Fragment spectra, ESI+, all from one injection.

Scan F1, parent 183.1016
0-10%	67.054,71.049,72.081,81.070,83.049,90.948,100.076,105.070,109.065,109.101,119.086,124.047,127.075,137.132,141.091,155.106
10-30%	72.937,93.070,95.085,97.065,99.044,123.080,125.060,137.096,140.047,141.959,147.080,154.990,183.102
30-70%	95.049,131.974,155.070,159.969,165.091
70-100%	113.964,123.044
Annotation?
C10H15O3+; most likely C10H14O3 as [M+H]+. No structure assigned. (p = 0.81). Observed at 3.8 min.
Peaks:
- m/z 183.102 precursor
- m/z 165.091 C10H13O2+ loss of H2O
- m/z 155.106 C9H15O2+ loss of CO
- m/z 155.070 C8H11O3+ loss of C2H4
- m/z 147.080 C10H11O+ loss of 2 H2O
- m/z 140.047 C7H8O3+•
- m/z 137.096 C9H13O+ loss of CH2O2
- m/z 127.075 C7H11O2+ loss of C3H4O
- m/z 125.060 C7H9O2+ loss of C3H6O
- m/z 123.080 C8H11O+ loss of C2H4O2
- m/z 123.044 C7H7O2+ loss of C3H8O
- m/z 119.086 C9H11+ loss of CH2O2 + H2O
- m/z 109.101 C8H13+ loss of C2H2O3
- m/z 109.065 C7H9O+ loss of C3H6O2
- m/z 99.044 C5H7O2+ loss of C5H8O
- m/z 97.065 C6H9O+ loss of C4H6O2
- m/z 95.085 C7H11+ loss of C3H4O3
- m/z 95.049 C6H7O+ loss of C4H8O2
- m/z 93.070 C7H9+ loss of C3H6O3
- m/z 83.049 C5H7O+ loss of C5H8O2
- m/z 81.070 C6H9+ loss of C4H6O3
- m/z 71.049 C4H7O+ loss of C6H8O2

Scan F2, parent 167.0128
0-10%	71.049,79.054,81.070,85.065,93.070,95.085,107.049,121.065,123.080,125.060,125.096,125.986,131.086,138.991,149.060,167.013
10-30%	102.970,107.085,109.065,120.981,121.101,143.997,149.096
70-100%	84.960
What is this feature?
Reads as calcium adduct ion (CaC5H7N2O2+). (p = 0.52). Observed at 3.8 min.

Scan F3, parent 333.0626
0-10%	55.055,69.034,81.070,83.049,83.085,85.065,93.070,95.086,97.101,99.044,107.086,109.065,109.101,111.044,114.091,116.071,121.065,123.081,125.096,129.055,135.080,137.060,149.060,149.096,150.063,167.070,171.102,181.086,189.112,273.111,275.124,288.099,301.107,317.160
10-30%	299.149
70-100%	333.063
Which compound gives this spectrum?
Ion formula C12H14N4NaO4S+; adduct and structure open. Another ion of the same compound would help confirm this. (p = 0.98). Observed at 3.8 min.
Peaks:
- m/z 333.063 precursor
- m/z 181.086 C10H13O3+ loss of C2HN4NaOS
- m/z 167.070 C9H11O3+ loss of C3H3N4NaOS
- m/z 149.096 C10H13O+ loss of C2HN4NaO3S
- m/z 149.060 C9H9O2+ loss of C3H5N4NaO2S
- m/z 137.060 C8H9O2+ loss of C4H5N4NaO2S
- m/z 135.080 C9H11O+ loss of C3H3N4NaO3S
- m/z 129.055 C6H9O3+
- m/z 125.096 C8H13O+
- m/z 123.081 C8H11O+
- m/z 121.065 C8H9O+
- m/z 116.071 C5H10NO2+
- m/z 114.091 C6H12NO+
- m/z 111.044 C6H7O2+
- m/z 109.101 C8H13+
- m/z 109.065 C7H9O+
- m/z 107.086 C8H11+
- m/z 99.044 C5H7O2+
- m/z 95.086 C7H11+
- m/z 93.070 C7H9+
- m/z 85.065 C5H9O+
- m/z 83.085 C6H11+
- m/z 83.049 C5H7O+
- m/z 81.070 C6H9+
- m/z 69.034 C4H5O+
- m/z 55.055 C4H7+

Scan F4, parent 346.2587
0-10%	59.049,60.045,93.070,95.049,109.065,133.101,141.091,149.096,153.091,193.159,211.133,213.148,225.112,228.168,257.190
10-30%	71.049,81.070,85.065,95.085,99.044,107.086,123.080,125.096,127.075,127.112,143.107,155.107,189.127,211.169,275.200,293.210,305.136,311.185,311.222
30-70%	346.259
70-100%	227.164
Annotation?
C18H36NO5+; most likely C18H32O5 as [M+NH4]+. No structure assigned. (p = 0.86). Observed at 3.9 min.
Peaks:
- m/z 346.259 precursor
- m/z 311.222 C18H31O4+ loss of H2O + NH3
- m/z 293.210 C18H29O3+ loss of 2 H2O + NH3
- m/z 275.200 C18H27O2+ loss of H9NO3
- m/z 257.190 C18H25O+ loss of H11NO4
- m/z 227.164 C13H23O3+ loss of C5H13NO2
- m/z 213.148 C12H21O3+ loss of C6H15NO2
- m/z 211.169 C13H23O2+ loss of C5H13NO3
- m/z 189.127 C13H17O+ loss of C5H19NO4
- m/z 155.107 C9H15O2+ loss of C9H21NO3
- m/z 153.091 C9H13O2+ loss of C9H23NO3
- m/z 149.096 C10H13O+ loss of C8H23NO4
- m/z 143.107 C8H15O2+
- m/z 141.091 C8H13O2+
- m/z 133.101 C10H13+
- m/z 127.112 C8H15O+
- m/z 127.075 C7H11O2+
- m/z 125.096 C8H13O+
- m/z 123.080 C8H11O+
- m/z 109.065 C7H9O+
- m/z 107.086 C8H11+
- m/z 99.044 C5H7O2+
- m/z 95.085 C7H11+
- m/z 95.049 C6H7O+
- m/z 93.070 C7H9+
- m/z 85.065 C5H9O+
- m/z 81.070 C6H9+
- m/z 71.049 C4H7O+
- m/z 59.049 C3H7O+

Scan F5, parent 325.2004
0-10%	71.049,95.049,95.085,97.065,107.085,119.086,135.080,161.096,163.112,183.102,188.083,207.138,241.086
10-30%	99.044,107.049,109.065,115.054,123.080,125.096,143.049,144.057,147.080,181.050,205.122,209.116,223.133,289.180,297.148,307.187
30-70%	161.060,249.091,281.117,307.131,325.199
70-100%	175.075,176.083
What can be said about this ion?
Ion formula C18H29O5+; adduct and structure open. This scan alone may not settle the call. (p = 0.90). Observed at 3.9 min.
Peaks:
- m/z 325.199 precursor
- m/z 289.180 C18H25O3+ loss of 2 H2O
- m/z 223.133 C13H19O3+ loss of C5H10O2
- m/z 207.138 C13H19O2+ loss of C5H10O3
- m/z 205.122 C13H17O2+ loss of C5H12O3
- m/z 183.102 C10H15O3+ loss of C8H14O2
- m/z 181.050 C9H9O4+ loss of C9H20O
- m/z 176.083 C11H12O2+•
- m/z 175.075 C11H11O2+ loss of C7H18O3
- m/z 163.112 C11H15O+ loss of C7H14O4
- m/z 161.096 C11H13O+ loss of C7H16O4
- m/z 161.060 C10H9O2+ loss of C8H20O3
- m/z 147.080 C10H11O+ loss of C8H18O4
- m/z 144.057 C10H8O+•
- m/z 143.049 C10H7O+ loss of C8H22O4
- m/z 135.080 C9H11O+ loss of C9H18O4
- m/z 125.096 C8H13O+
- m/z 123.080 C8H11O+
- m/z 119.086 C9H11+
- m/z 115.054 C9H7+
- m/z 109.065 C7H9O+
- m/z 107.085 C8H11+
- m/z 107.049 C7H7O+
- m/z 99.044 C5H7O2+
- m/z 97.065 C6H9O+
- m/z 95.085 C7H11+
- m/z 95.049 C6H7O+
- m/z 71.049 C4H7O+

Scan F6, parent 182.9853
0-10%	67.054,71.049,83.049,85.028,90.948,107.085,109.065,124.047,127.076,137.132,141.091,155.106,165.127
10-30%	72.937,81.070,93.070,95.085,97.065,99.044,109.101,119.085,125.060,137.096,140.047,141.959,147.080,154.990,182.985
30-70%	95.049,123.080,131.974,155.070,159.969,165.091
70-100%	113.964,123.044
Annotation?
Reads as iron adduct ion (FeC5H7N2O2+). This scan alone may not settle the call. (p = 0.86). Observed at 3.9 min.

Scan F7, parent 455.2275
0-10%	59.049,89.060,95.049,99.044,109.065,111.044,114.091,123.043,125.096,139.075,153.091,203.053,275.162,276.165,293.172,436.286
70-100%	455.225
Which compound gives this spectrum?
By mass alone: 139.075 C8H11O2+, 125.096 C8H13O+, 114.091 C6H12NO+, 111.044 C6H7O2+, 109.065 C7H9O+, 99.044 C5H7O2+, 95.049 C6H7O+, 89.060 C4H9O2+, 59.049 C3H7O+. No confident formula. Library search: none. Observed at 3.9 min.

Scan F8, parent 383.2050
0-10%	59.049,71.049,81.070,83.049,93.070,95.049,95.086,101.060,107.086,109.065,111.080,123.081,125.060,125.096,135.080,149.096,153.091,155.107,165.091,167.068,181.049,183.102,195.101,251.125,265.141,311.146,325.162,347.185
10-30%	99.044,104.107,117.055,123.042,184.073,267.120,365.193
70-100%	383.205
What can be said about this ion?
Neutral losses: H2O to 365.193, 2 H2O to 347.185. By mass alone: 155.107 C9H15O2+, 153.091 C9H13O2+, 149.096 C10H13O+, 135.080 C9H11O+, 125.096 C8H13O+, 125.060 C7H9O2+, 123.081 C8H11O+, 117.055 C5H9O3+, 111.080 C7H11O+, 109.065 C7H9O+, 107.086 C8H11+, 104.107 C5H14NO+, 101.060 C5H9O2+, 99.044 C5H7O2+, 95.086 C7H11+, 95.049 C6H7O+, 93.070 C7H9+, 83.049 C5H7O+, 81.070 C6H9+, 71.049 C4H7O+, 59.049 C3H7O+. No confident formula. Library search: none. Observed at 3.9 min.

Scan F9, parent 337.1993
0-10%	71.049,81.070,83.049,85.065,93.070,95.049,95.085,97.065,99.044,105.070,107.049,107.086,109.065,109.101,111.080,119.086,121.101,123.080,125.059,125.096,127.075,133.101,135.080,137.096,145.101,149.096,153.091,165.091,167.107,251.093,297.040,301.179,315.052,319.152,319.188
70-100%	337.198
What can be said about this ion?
Neutral losses: H2O to 319.188, 2 H2O to 301.179. By mass alone: 167.107 C10H15O2+, 165.091 C10H13O2+, 149.096 C10H13O+, 145.101 C11H13+, 137.096 C9H13O+, 135.080 C9H11O+, 133.101 C10H13+, 127.075 C7H11O2+, 125.096 C8H13O+, 125.059 C7H9O2+, 123.080 C8H11O+, 121.101 C9H13+, 119.086 C9H11+, 111.080 C7H11O+, 109.101 C8H13+, 109.065 C7H9O+, 107.086 C8H11+, 107.049 C7H7O+, 105.070 C8H9+, 99.044 C5H7O2+, 97.065 C6H9O+, 95.085 C7H11+, 95.049 C6H7O+, 93.070 C7H9+, 85.065 C5H9O+, 83.049 C5H7O+, 81.070 C6H9+, 71.049 C4H7O+. No confident formula. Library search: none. Observed at 3.9 min.

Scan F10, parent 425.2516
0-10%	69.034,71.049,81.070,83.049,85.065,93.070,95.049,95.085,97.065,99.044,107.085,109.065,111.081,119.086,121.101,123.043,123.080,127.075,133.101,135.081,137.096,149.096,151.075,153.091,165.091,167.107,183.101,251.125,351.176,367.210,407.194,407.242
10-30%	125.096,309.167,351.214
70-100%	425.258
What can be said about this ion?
Neutral losses: H2O to 407.242. By mass alone: 167.107 C10H15O2+, 153.091 C9H13O2+, 149.096 C10H13O+, 137.096 C9H13O+, 135.081 C9H11O+, 133.101 C10H13+, 127.075 C7H11O2+, 125.096 C8H13O+, 123.080 C8H11O+, 121.101 C9H13+, 119.086 C9H11+, 111.081 C7H11O+, 109.065 C7H9O+, 107.085 C8H11+, 99.044 C5H7O2+, 97.065 C6H9O+, 95.085 C7H11+, 95.049 C6H7O+, 93.070 C7H9+, 85.065 C5H9O+, 83.049 C5H7O+, 81.070 C6H9+, 71.049 C4H7O+, 69.034 C4H5O+. Tentative formulas, best first: C21H38NaO7+ 0.20; C22H42NaO2S2+ 0.08. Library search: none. Observed at 3.9 min.

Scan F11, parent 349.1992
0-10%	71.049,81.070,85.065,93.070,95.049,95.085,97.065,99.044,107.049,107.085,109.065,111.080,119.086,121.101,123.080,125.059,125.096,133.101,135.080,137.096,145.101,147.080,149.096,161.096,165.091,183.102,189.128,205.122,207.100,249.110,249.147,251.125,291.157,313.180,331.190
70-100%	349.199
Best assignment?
Tentative composition C18H30NaO5+. This scan alone may not settle the call. (p = 0.79). Observed at 4.0 min.
Peaks:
- m/z 349.199 precursor
- m/z 291.157 C15H24NaO4+ loss of C3H6O
- m/z 251.125 C12H20NaO4+ loss of C6H10O
- m/z 249.110 C12H18NaO4+ loss of C6H12O
- m/z 205.122 C13H17O2+ loss of C5H13NaO3
- m/z 189.128 C13H17O+ loss of C5H13NaO4
- m/z 183.102 C10H15O3+ loss of C8H15NaO2
- m/z 165.091 C10H13O2+ loss of C8H17NaO3
- m/z 161.096 C11H13O+ loss of C7H17NaO4
- m/z 149.096 C10H13O+
- m/z 147.080 C10H11O+
- m/z 145.101 C11H13+
- m/z 137.096 C9H13O+
- m/z 135.080 C9H11O+
- m/z 133.101 C10H13+
- m/z 125.096 C8H13O+
- m/z 125.059 C7H9O2+
- m/z 123.080 C8H11O+
- m/z 121.101 C9H13+
- m/z 119.086 C9H11+
- m/z 111.080 C7H11O+
- m/z 109.065 C7H9O+
- m/z 107.085 C8H11+
- m/z 107.049 C7H7O+
- m/z 99.044 C5H7O2+
- m/z 97.065 C6H9O+
- m/z 95.085 C7H11+
- m/z 95.049 C6H7O+
- m/z 93.070 C7H9+
- m/z 85.065 C5H9O+
- m/z 81.070 C6H9+
- m/z 71.049 C4H7O+

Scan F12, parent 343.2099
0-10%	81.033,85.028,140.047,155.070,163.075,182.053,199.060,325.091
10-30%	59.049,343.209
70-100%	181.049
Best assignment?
Tentative composition C16H32NaO6+. Another ion of the same compound would help confirm this. Observed at 4.0 min.

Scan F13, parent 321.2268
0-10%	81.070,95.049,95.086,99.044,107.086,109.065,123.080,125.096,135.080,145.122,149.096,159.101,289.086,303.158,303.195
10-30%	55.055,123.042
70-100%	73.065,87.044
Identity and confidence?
C16H33O6+; most likely C16H32O6 as [M+H]+. No structure assigned. (p = 0.84). Observed at 4.0 min.
Peaks:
- m/z 149.096 C10H13O+ loss of C6H20O5
- m/z 123.080 C8H11O+ loss of C8H22O5
- m/z 109.065 C7H9O+
- m/z 99.044 C5H7O2+
- m/z 87.044 C4H7O2+
- m/z 81.070 C6H9+
- m/z 73.065 C4H9O+
- m/z 55.055 C4H7+

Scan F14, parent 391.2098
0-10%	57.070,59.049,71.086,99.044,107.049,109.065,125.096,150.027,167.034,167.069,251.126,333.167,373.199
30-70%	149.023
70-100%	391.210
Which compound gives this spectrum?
Tentative composition C20H32NaO6+. (p = 0.67). Observed at 4.0 min.
Peaks:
- m/z 391.210 precursor
- m/z 373.199 C20H30NaO5+ loss of H2O
- m/z 333.167 C17H26NaO5+ loss of C3H6O
- m/z 167.034 C8H7O4+
- m/z 149.023 C8H5O3+
- m/z 107.049 C7H7O+
- m/z 71.086 C5H11+
- m/z 59.049 C3H7O+
- m/z 57.070 C4H9+

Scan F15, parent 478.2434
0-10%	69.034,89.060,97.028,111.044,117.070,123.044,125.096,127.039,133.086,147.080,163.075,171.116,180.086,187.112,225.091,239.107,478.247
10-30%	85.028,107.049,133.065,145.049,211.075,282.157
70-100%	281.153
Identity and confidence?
[M+NH4]+ of C25H32O8; a weak lead is Aceroside I, OCC1OC(Oc2ccc3cc2Oc2ccc(cc2)CCC(O)CCCC3)C(O)C(O)C1O or something close to it. (p = 0.52). Observed at 4.0 min.
Peaks:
- m/z 478.247 precursor
- m/z 281.153 C19H21O2+ loss of C6H15NO6
- m/z 239.107 C16H15O2+
- m/z 225.091 C15H13O2+
- m/z 211.075 C14H11O2+
- m/z 187.112 C13H15O+
- m/z 180.086 C6H14NO5+
- m/z 171.116 C13H15+
- m/z 147.080 C10H11O+
- m/z 145.049 C6H9O4+
- m/z 133.086 C6H13O3+
- m/z 133.065 C9H9O+
- m/z 127.039 C6H7O3+
- m/z 123.044 C7H7O2+
- m/z 117.070 C9H9+
- m/z 107.049 C7H7O+
- m/z 97.028 C5H5O2+
- m/z 89.060 C4H9O2+
- m/z 85.028 C4H5O2+
Possible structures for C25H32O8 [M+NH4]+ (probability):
- Aceroside I, OCC1OC(Oc2ccc3cc2Oc2ccc(cc2)CCC(O)CCCC3)C(O)C(O)C1O: 0.20
- Aceroside B1, OCC1OC(Oc2ccc3cc2Oc2ccc(cc2)CCCCC(O)CC3)C(O)C(O)C1O: 0.10
- OCC1OC(Oc2cc3ccc2Oc2ccc(cc2)CCC(O)CCCC3)C(O)C(O)C1O: 0.03
- none of these: 0.67

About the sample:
Source given for the study: built environment
MS platform: Q Exactive
Study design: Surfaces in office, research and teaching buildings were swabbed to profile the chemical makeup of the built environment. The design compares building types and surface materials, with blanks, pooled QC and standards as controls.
Setting: office building
Method: C18 positive ESI Q Exactive Plus
Material: wood surface swab
Extract: 50% ethanol
Surface location: couch_Rarmrest
Project: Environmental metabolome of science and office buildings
Tags: built environment
MassIVE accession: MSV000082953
